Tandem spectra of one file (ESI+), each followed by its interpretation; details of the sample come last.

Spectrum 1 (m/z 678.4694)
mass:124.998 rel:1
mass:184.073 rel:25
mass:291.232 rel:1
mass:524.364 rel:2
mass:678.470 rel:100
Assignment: Tentative composition C35H69NO9P+. Likely class: Glycerophospholipids. Retention 194 s.
Assigned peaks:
  184.073 C5H15NO4P+
  678.470 C35H69NO9P+ (precursor)

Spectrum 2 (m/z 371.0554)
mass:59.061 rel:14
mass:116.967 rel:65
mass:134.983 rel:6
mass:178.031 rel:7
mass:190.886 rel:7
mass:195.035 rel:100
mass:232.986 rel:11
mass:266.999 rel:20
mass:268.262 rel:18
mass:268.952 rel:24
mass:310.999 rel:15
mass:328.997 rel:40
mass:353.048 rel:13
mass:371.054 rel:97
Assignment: Likely metal adduct ion. This scan alone may not settle the call. Retention 188 s.

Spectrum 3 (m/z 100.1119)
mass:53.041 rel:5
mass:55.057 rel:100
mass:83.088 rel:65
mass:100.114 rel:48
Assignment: Tentative composition C6H14N+. This scan alone may not settle the call. Retention 198 s.

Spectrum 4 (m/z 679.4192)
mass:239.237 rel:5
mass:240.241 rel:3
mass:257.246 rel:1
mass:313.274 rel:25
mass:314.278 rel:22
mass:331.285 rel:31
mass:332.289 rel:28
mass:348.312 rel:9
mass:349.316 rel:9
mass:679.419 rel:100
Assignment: Ion formula C39H60NaO8+; adduct and structure open. This ion alone may not settle the call. Retention 161 s.

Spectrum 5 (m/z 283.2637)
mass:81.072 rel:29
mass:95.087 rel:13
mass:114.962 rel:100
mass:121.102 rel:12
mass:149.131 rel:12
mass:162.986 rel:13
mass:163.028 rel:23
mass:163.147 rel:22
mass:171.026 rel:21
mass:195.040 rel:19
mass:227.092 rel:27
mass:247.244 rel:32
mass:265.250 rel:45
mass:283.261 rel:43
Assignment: Ion formula C18H35O2+; adduct and structure open. Much of the strong signal is not assigned to this ion. Retention 172 s.

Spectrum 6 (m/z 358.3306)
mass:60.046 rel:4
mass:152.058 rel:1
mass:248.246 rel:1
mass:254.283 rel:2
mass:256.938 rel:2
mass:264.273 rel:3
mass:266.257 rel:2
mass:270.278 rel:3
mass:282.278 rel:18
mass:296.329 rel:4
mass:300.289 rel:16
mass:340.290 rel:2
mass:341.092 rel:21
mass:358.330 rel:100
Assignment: Tentative composition C21H44NO3+. The call may need more than this one scan. Retention 190 s.

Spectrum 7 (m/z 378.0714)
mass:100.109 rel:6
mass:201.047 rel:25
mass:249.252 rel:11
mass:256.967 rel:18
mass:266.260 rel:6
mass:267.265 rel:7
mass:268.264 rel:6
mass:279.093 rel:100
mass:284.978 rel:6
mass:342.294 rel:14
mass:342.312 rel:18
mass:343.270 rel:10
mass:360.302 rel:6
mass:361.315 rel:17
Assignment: Unassigned. Retention 179 s.

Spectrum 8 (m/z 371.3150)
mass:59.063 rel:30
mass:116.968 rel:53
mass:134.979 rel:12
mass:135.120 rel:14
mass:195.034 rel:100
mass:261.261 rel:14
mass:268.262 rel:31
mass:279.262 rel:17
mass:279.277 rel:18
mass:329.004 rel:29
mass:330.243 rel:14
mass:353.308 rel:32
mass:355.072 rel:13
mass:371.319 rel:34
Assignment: Tentative composition C22H43O4+. This ion alone may not settle the call. Retention 198 s.

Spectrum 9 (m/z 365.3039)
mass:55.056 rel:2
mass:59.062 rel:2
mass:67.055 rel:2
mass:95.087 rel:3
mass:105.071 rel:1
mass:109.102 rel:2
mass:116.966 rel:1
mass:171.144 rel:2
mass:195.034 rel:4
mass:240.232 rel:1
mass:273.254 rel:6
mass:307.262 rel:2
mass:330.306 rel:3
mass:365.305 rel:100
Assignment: Low-mass fragments fit 105.071 C8H9+, 95.087 C7H11+, 67.055 C5H7+. Retention 190 s.

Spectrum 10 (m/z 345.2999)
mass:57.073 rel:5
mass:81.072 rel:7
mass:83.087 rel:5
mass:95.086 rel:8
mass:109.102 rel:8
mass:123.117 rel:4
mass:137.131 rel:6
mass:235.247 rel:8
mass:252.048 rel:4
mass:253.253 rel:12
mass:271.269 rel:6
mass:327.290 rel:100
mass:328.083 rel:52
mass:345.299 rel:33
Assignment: C20H41O4+; most likely C20H40O4 as [M+H]+. No structure assigned. This scan alone may not settle the call. Retention 176 s.
Assigned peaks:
  95.086 C7H11+
  109.102 C8H13+
  123.117 C9H15+
  253.253 C17H33O+
  327.290 C20H39O3+
  345.299 C20H41O4+ (precursor)

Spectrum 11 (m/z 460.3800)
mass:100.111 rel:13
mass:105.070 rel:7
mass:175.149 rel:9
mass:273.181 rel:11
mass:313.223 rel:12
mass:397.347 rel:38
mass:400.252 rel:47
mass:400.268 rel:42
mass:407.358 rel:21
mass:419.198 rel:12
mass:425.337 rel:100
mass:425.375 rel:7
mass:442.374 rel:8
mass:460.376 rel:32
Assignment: Tentative composition C29H50NO3+. This scan alone may not settle the call. Retention 204 s.

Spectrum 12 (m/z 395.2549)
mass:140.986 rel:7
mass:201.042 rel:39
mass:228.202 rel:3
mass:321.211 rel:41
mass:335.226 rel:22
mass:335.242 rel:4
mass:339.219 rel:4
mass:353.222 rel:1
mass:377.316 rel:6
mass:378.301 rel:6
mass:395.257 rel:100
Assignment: Ion formula C21H40KO4+; adduct and structure open. This ion alone may not settle the call. Retention 173 s.

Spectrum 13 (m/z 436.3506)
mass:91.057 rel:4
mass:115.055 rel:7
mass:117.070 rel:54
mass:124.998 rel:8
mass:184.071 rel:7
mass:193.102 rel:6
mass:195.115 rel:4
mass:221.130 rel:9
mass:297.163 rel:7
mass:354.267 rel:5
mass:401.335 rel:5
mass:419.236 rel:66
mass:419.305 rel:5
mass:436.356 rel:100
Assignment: Low-mass fragments fit 117.070 C9H9+, 115.055 C9H7+. Retention 163 s.

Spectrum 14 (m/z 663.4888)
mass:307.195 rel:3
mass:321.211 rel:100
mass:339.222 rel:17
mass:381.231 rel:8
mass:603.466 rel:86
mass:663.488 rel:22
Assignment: Tentative formulas, best first: C36H73O6P2+, score 0.14. Retention 151 s.

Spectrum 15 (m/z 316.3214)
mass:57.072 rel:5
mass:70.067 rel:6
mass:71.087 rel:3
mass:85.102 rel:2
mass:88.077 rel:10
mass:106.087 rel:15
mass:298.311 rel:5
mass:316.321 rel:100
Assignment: Tentative composition C19H42NO2+. The call may need more than this one scan. Retention 162 s.

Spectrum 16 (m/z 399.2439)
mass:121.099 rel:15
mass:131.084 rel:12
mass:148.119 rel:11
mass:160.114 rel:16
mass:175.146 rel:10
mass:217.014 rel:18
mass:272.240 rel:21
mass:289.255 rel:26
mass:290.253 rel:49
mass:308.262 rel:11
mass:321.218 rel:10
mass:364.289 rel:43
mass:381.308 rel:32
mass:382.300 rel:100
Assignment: Unknown. Retention 155 s.

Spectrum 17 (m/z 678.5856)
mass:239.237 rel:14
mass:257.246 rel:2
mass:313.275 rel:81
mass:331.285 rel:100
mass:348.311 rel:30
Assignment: Tentative formulas, best first: C38H80NO8+, score 0.35. Retention 160 s.

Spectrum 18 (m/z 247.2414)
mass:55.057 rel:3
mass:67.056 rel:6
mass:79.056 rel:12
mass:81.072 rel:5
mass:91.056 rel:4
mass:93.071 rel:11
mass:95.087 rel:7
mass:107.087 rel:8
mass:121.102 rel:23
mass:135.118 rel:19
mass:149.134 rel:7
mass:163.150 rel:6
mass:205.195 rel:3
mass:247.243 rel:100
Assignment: Tentative composition C18H31+. This ion alone may not settle the call. Retention 172 s.
Assigned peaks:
  93.071 C7H9+
  107.087 C8H11+
  121.102 C9H13+
  135.118 C10H15+
  205.195 C15H25+
  247.243 C18H31+ (precursor)

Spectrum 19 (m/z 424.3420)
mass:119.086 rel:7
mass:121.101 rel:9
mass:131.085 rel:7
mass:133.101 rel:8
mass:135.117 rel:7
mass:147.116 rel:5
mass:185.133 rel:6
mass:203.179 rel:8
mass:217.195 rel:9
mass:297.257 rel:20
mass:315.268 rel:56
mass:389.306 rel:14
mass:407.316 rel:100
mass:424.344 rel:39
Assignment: C25H46NO4+; most likely C25H42O4 as [M+NH4]+. No structure assigned. Retention 177 s.
Assigned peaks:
  119.086 C9H11+
  121.101 C9H13+
  131.085 C10H11+
  133.101 C10H13+
  135.117 C10H15+
  147.116 C11H15+
  185.133 C14H17+
  203.179 C15H23+
  217.195 C16H25+
  297.257 C22H33+
  315.268 C22H35O+
  389.306 C25H41O3+
  407.316 C25H43O4+
  424.344 C25H46NO4+ (precursor)

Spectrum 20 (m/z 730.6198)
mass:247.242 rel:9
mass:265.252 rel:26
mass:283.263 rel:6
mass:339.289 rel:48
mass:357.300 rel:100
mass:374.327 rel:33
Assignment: Probably MG 18:1, C21H40O4, as [2M+NH4]+. This ion alone may not settle the call. Retention 172 s.
Assigned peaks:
  247.242 C18H31+
  265.252 C18H33O+
  283.263 C18H35O2+
  339.289 C21H39O3+
  357.300 C21H41O4+
  374.327 C21H44NO4+

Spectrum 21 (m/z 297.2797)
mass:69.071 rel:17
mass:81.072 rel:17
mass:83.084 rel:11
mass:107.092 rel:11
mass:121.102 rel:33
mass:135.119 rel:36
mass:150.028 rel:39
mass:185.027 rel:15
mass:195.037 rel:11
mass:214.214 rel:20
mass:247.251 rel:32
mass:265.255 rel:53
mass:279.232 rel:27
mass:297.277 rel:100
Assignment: Mass differences fit CH4O to 265.255. Retention 162 s.

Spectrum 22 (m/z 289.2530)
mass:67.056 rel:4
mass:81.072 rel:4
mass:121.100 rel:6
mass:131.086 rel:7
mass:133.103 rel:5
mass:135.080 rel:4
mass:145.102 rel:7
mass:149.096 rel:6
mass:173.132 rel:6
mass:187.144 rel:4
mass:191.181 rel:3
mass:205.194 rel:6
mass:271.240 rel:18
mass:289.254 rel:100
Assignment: Ion formula C20H33O+; adduct and structure open. Retention 167 s.

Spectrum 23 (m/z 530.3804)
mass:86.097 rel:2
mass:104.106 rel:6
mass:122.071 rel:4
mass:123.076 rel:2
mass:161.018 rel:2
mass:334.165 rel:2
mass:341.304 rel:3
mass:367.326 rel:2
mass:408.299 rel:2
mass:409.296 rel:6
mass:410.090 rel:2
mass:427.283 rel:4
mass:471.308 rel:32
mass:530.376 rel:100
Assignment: Mass differences fit C3H9N to 471.308. Low-mass fragments fit 122.071 C6H8N3+, 86.097 C5H12N+. Retention 153 s.

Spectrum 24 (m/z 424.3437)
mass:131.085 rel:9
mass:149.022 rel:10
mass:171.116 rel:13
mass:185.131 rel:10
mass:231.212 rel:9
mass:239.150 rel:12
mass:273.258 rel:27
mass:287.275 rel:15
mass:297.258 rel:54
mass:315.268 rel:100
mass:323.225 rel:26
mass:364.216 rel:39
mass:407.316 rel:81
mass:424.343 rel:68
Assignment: C25H46NO4+; most likely C25H42O4 as [M+NH4]+. No structure assigned. Retention 202 s.
Assigned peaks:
  131.085 C10H11+
  171.116 C13H15+
  231.212 C17H27+
  273.258 C20H33+
  287.275 C21H35+
  297.258 C22H33+
  315.268 C22H35O+
  407.316 C25H43O4+
  424.343 C25H46NO4+ (precursor)

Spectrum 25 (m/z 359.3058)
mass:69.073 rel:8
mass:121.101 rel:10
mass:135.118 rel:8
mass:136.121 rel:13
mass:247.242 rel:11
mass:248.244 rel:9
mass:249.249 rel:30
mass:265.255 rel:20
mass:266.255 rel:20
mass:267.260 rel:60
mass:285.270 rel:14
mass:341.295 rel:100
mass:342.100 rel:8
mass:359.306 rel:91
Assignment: Mass differences fit H2O to 341.295. Low-mass fragments fit 135.118 C10H15+, 121.101 C9H13+. Retention 170 s.

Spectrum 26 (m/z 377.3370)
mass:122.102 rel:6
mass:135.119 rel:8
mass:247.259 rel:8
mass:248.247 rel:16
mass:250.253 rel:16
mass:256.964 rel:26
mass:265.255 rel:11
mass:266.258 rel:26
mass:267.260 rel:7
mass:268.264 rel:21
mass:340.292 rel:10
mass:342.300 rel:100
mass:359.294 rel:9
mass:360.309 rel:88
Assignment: Mass differences fit H2O + NH3 to 342.300. Retention 173 s.

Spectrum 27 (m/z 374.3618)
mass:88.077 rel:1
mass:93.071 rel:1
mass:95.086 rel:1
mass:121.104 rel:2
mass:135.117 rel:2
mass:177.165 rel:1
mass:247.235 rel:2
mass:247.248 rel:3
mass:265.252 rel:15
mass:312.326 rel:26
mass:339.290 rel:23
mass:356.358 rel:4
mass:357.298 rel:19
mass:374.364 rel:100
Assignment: Low-mass fragments fit 135.117 C10H15+, 95.086 C7H11+. Retention 163 s.

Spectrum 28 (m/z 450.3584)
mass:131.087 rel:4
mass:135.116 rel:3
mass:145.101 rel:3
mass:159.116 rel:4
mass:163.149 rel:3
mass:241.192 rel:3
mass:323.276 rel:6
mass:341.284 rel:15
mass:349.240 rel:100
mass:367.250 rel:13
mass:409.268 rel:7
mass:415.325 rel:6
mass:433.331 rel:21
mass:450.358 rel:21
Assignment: Tentative composition C27H48NO4+. Retention 204 s.
Ranked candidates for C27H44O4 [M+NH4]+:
  Calcitetrol, C=C1C(=CC=C2CCCC3(C)C2CCC3C(C)CCC(O)C(C)(C)O)CC(O)CC1O, p=0.11
  1alpha,23S,25-trihydroxycholecalciferol, C=C1C(=CC=C2CCCC3(C)C2CCC3C(C)CC(O)CC(C)(C)O)CC(O)CC1O, p=0.04
  other, p=0.85
Assigned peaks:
  131.087 C10H11+
  341.284 C24H37O+
  349.240 C21H33O4+
  433.331 C27H45O4+
  450.358 C27H48NO4+ (precursor)

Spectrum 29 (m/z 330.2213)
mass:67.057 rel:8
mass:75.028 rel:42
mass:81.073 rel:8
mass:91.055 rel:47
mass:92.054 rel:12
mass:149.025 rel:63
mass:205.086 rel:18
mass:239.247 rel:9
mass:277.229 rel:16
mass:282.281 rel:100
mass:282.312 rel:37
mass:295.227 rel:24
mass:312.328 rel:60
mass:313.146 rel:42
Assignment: Ion formula C24H28N+; adduct and structure open. Retention 196 s.

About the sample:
Organism: Homo sapiens
Method: positive mode QTOF
Strain: Huh-7
Material: cultured liver cells
Study: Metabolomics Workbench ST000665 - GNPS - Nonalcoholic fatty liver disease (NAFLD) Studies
